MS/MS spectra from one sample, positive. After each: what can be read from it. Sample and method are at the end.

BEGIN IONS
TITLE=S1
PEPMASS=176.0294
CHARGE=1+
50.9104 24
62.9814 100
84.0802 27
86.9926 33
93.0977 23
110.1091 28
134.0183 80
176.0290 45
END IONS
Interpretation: Mass differences fit C2H2O to 134.0183. It comes off at 8.1 min. Energy setting: 35.

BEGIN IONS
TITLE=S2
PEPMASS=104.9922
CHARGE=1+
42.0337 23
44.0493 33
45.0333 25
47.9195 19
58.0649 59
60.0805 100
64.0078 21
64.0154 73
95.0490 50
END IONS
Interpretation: Unknown. It comes off at 8.1 min. Energy setting: 35.

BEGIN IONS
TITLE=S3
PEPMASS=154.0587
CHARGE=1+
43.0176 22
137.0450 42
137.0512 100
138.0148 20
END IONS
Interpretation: Composition C4H9N3NaO2+; not identified further. Another ion of the same compound would help confirm this. Some main peaks are unassigned, so the spectrum may be mixed. It comes off at 8.1 min. Energy setting: 35.

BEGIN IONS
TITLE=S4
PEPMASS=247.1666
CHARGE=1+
56.0391 1
66.0337 2
67.0254 1
82.9445 6
83.0600 2
107.0601 3
124.0865 100 C6H10N3+ loss of C6H9N3
148.0867 2
165.1144 2
189.1125 3
END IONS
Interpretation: Tentative composition C12H19N6+. (p = 0.74). It comes off at 8.1 min. Energy setting: 35.

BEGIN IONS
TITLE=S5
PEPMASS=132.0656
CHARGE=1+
41.0384 8 C3H5+ loss of C2H5NO3
43.0289 17
44.0493 100 C2H6N+ loss of C3H4O3
58.0649 8 C3H8N+ loss of C2H2O3
68.0492 36 C4H6N+ loss of CH2O2 + H2O
72.0553 1
86.0597 69 C4H8NO+ loss of CH2O2
86.0961 4
87.0549 2
90.0546 46 C3H8NO2+ loss of C2H2O
132.0650 7 C5H10NO3+ precursor
END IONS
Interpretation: [M+H]+ of C5H9NO3; best candidate, uncertain: N-acetylalanine, CC(=O)NC(C)C(=O)O. Class: Carboxylic acids and derivatives. (p = 0.61) The spectrum may be mixed. It comes off at 8.1 min. Energy setting: 35.
Candidates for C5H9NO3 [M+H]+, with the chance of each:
N-acetylalanine, CC(=O)NC(C)C(=O)O 0.61
none of these 0.39

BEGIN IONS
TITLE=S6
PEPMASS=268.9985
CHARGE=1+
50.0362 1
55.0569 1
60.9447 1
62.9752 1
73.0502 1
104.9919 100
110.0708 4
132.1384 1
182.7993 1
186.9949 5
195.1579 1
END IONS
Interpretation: Reads as salt cluster ion (C6H9O6Na4+). (p = 0.97). It comes off at 8.1 min. Energy setting: 35.

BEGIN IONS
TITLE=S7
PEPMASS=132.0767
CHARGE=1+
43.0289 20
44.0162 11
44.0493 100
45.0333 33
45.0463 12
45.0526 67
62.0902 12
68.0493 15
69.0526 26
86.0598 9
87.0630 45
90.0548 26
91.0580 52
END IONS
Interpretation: Tentatively Creatine, CN(CC(=O)O)C(=N)N or a related isomer (C4H9N3O2, [M+H]+). Some main peaks are unassigned, so the spectrum may be mixed. It comes off at 8.1 min. Energy setting: 35.

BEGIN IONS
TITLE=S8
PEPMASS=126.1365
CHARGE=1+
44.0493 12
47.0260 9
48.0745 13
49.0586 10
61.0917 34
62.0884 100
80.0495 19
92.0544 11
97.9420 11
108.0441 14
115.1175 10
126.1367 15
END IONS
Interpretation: No confident match or formula. It comes off at 8.1 min. Energy setting: 35.

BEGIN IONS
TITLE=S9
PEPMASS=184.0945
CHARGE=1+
44.0353 12
49.0002 15
53.0462 14
61.9298 12
125.0205 100 C4H6NaO3+ loss of C3H9N
162.1854 13
END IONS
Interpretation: Composition C7H15NNaO3+; not identified further. This scan alone may not settle the call. (p = 0.94). It comes off at 8.1 min. Energy setting: 35.
Candidates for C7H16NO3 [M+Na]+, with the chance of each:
Carnitine, C[N+](C)(C)CC(O)CC(=O)O 0.24
none of these 0.76

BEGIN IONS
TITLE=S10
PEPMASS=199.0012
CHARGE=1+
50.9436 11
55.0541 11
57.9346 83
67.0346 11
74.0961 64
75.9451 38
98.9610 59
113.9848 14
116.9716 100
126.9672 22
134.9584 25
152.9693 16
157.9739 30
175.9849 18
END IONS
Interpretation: Reads as inorganic or metal-containing ion. (p = 0.80). It comes off at 8.1 min. Energy setting: 35.

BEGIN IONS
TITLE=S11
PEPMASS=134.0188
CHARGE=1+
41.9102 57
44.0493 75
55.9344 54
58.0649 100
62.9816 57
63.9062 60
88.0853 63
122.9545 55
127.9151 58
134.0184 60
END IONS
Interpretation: Reads as inorganic or metal-containing ion. (p = 0.65). It comes off at 8.1 min. Energy setting: 35.

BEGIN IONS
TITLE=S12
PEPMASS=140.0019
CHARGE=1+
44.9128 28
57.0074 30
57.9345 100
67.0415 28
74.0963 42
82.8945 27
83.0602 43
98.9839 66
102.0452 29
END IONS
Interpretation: Reads as inorganic or metal-containing ion. This scan alone may not settle the call. (p = 0.78). It comes off at 8.1 min. Energy setting: 35.

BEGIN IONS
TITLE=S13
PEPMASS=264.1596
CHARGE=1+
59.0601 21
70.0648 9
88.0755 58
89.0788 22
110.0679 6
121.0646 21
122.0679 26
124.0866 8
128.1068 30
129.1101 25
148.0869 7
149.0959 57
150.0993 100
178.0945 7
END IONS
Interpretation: C15H22NO3+; most likely C15H21NO3 as [M+H]+. No structure assigned. Some main peaks are unassigned, so the spectrum may be mixed. It comes off at 8.1 min. Energy setting: 35.

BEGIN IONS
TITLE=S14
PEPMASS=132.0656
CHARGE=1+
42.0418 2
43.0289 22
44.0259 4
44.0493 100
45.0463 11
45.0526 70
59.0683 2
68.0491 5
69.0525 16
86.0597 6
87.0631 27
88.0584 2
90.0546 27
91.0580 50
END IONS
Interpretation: [M+H]+ of C5H9NO3; best candidate, uncertain: N-acetylalanine, CC(=O)NC(C)C(=O)O. Some main peaks are unassigned, so the spectrum may be mixed. The spectrum may be mixed. It comes off at 8.0 min. Energy setting: 35.

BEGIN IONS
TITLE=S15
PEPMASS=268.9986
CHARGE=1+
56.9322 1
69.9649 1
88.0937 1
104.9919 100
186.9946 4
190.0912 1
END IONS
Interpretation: Reads as salt cluster ion (C6H9O6Na4+). This scan alone may not settle the call. (p = 0.95). It comes off at 8.1 min. Energy setting: 35.

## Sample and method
Source: Homo sapiens
Acquired on: Thermo Orbitrap Fusion Lumos Tribrid
Clinical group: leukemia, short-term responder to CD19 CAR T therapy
Method: HILIC positive
Material: bone marrow serum
Treatment: CD19 CAR T cell therapy
Time: day 28 after CAR T infusion
Run details: outcome: Short term responders
Title: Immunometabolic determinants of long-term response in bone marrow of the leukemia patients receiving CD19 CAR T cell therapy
